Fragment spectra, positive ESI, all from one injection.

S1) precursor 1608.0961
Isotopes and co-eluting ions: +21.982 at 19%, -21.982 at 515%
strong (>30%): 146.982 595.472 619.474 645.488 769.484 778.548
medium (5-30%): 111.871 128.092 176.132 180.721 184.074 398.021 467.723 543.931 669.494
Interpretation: Tentative composition C92H157N2O16P2+. This ion alone may not settle the call. Some main peaks are unassigned, so the spectrum may be mixed. Eluted at 7.7 min. CE 27.5.

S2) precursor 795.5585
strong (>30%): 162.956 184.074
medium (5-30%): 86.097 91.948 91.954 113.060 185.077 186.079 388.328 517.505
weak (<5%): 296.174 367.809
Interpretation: Tentative composition C42H81N2NaO8P+. This ion alone may not settle the call. The spectrum may be mixed. Eluted at 7.7 min. CE 27.5.
Assigned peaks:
86.097 = C5H12N+
113.060 = C6H9O2+
517.505 = C32H66N2NaO+

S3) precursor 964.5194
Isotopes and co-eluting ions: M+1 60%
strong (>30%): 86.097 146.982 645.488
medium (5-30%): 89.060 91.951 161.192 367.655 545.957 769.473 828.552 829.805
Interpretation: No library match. No formula scored well. Low-mass fragments fit 89.060 C4H9O2+, 86.097 C5H12N+. Often a marker: 86.097 (leucine or isoleucine immonium); isomers are possible. Eluted at 7.7 min. CE 27.5.

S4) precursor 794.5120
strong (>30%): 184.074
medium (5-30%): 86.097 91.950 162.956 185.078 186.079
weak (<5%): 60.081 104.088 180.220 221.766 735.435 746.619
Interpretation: [M+K]+ of C42H78NO8P; a weak lead is PE-NMe(16:0/20:3(8Z,11Z,14Z)), CCCCCC=CCC=CCC=CCCCCCCC(=O)OC(COC(=O)CCCCCCCCCCCCCCC)COP(=O)(O)OCCNC or something close to it. Likely class: Glycerophospholipids. This ion alone may not settle the call. The spectrum may be mixed. Eluted at 7.7 min. CE 27.5.
Assigned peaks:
86.097 = C5H12N+
162.956 = C2H5KO4P+
735.435 = C39H69KO8P+

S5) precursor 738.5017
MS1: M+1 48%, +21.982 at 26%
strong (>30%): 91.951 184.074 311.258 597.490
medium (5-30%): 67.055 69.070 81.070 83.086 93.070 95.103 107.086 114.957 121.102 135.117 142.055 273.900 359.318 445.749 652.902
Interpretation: Tentative composition C41H73NO8P+. Likely class: Glycerophospholipids. Eluted at 7.8 min. CE 27.5.
Assigned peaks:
67.055 = C5H7+
69.070 = C5H9+
81.070 = C6H9+
83.086 = C6H11+
93.070 = C7H9+
107.086 = C8H11+
114.957 = C3O3P+
121.102 = C9H13+
135.117 = C10H15+
184.074 = C5H15NO4P+
311.258 = C19H35O3+
359.318 = C21H43O4+
597.490 = C39H65O4+

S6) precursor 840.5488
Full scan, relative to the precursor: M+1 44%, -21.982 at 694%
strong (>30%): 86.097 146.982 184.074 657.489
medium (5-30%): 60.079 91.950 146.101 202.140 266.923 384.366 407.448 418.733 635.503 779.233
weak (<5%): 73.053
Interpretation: Tentative composition C47H80NNaO8P+. Likely class: Glycerophospholipids. Eluted at 7.8 min. CE 27.5.
Assigned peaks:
86.097 = C5H12N+
146.982 = C2H5NaO4P+
384.366 = C27H46N+

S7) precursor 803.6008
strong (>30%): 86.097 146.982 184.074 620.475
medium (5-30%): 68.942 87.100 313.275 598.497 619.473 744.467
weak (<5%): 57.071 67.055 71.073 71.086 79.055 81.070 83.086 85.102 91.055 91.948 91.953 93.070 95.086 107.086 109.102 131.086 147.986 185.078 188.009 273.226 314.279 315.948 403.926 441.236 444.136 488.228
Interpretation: Tentative composition C45H85N2NaO6P+. The spectrum may be mixed. Eluted at 7.8 min. CE 27.5.
Assigned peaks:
86.097 = C5H12N+
146.982 = C2H5NaO4P+

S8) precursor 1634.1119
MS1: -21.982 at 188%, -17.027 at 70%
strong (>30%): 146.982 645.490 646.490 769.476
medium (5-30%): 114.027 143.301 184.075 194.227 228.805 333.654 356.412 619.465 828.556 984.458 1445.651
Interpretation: Tentative composition C92H160N2NaO16P2+. This ion alone may not settle the call. Some main peaks are unassigned, so the spectrum may be mixed. Eluted at 7.8 min. CE 27.5.

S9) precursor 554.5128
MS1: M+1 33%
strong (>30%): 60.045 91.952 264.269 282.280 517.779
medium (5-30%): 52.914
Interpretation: Tentative composition C34H68NO4+. Some main peaks are unassigned, so the spectrum may be mixed. Eluted at 7.9 min. CE 27.5.

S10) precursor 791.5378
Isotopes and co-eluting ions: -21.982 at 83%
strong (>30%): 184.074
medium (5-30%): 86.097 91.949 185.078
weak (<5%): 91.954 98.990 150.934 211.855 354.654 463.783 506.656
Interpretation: Tentative composition C43H78NNaO8P+. The selected precursor is its M+1 isotope peak. Eluted at 7.9 min. CE 27.5.

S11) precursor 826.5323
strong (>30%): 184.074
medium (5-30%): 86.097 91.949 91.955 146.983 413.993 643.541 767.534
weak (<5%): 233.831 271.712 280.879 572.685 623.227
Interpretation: Tentative composition C46H78NNaO8P+. This ion alone may not settle the call. The spectrum may be mixed. Eluted at 7.9 min. CE 27.5.
Assigned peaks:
86.097 = C5H12N+
146.983 = C2H5NaO4P+

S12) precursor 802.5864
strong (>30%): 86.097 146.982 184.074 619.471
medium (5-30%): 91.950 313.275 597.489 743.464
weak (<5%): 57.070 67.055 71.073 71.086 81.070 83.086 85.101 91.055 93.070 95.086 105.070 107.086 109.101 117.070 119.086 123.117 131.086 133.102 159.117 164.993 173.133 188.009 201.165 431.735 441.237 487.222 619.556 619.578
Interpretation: A weak lead: PC 36:3;O, C44H82NO9P, [M+H]+. The selected precursor is its M+2 isotope peak. The spectrum may be mixed. Eluted at 7.9 min. CE 27.5.

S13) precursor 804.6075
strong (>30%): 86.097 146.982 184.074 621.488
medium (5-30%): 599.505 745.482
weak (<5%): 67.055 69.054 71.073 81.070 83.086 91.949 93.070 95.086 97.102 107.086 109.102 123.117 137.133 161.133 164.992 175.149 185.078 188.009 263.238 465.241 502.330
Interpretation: Tentative composition C44H87NO9P+. Likely class: Glycerophospholipids. This scan alone may not settle the call. The spectrum may be mixed. Eluted at 7.9 min. CE 27.5.
Assigned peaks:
81.070 = C6H9+
86.097 = C5H12N+
95.086 = C7H11+
184.074 = C5H15NO4P+
621.488 = C34H70O7P+

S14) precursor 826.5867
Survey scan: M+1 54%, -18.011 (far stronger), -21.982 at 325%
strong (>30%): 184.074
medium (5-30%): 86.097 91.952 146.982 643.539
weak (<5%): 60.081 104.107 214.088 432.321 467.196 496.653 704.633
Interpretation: A weak lead: PC 38:5;O, C46H82NO9P, [M+H]+. The selected precursor is its M+2 isotope peak. Eluted at 7.9 min. CE 27.5.

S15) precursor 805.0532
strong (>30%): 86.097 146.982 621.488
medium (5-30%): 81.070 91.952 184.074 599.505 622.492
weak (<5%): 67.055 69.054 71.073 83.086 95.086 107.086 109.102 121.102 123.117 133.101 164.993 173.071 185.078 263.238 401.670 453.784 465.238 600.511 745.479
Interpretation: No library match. No formula scored well. Low-mass fragments fit 86.097 C5H12N+, 81.070 C6H9+. The spectrum may be mixed. Eluted at 7.9 min. CE 27.5.

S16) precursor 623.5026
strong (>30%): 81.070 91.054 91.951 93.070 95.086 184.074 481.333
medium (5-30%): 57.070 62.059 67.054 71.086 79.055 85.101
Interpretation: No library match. No formula scored well. Low-mass fragments fit 95.086 C7H11+, 93.070 C7H9+, 91.054 C7H7+, 85.101 C6H13+, 81.070 C6H9+, 79.055 C6H7+, 71.086 C5H11+, 67.054 C5H7+, 62.059 C2H8NO+, 57.070 C4H9+. Often a marker: 91.054 (benzyl or tropylium); isomers are possible. Eluted at 7.9 min. CE 27.5.

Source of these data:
Organism or sample type: Mus musculus
MS platform: Thermo Q Exactive Orbitrap
Run details: treatment: vehicle; material: blood plasma; medium: control diet; sample source: Plasma; chromatography: Reversed phase; Thermo Acclaim C30 (150 x 2.1mm,3um); diet: ctrl
Study: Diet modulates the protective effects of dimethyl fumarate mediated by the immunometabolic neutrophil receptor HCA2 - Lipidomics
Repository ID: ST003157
